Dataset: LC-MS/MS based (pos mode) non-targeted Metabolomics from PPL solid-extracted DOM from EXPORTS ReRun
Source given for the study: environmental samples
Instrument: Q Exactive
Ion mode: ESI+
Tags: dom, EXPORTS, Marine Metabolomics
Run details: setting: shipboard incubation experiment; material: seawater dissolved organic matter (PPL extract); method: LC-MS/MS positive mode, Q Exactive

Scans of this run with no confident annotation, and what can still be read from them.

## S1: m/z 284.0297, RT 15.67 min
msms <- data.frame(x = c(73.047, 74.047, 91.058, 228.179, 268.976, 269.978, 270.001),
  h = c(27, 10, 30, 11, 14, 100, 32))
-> Reads as inorganic or metal-containing ion. This scan alone may not settle the call. Confidence 0.78.

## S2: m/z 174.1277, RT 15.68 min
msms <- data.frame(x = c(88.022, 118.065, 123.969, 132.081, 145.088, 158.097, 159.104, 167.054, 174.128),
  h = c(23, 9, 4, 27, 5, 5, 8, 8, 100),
  ann = c(NA, "C8H8N+ (C4H8 lost)", NA, "C9H10N+ (C3H6 lost)", "C10H11N+•", "C11H12N+ (CH4 lost)", "C11H13N+•", NA, "C12H16N+ (precursor)"))
-> [M+H]+ of C12H15N, probably 2,2,4-Trimethyl-1,2-dihydroquinoline, CC1=CC(C)(C)Nc2ccccc21. Confidence 0.71.
Candidates for C12H15N [M+H]+, with the chance of each: 2,2,4-Trimethyl-1,2-dihydroquinoline, CC1=CC(C)(C)Nc2ccccc21 0.71; not listed 0.29

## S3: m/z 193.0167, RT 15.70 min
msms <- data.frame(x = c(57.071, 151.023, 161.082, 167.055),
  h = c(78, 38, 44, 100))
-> Reads as siloxane background ion. This scan alone may not settle the call. Confidence 0.93.
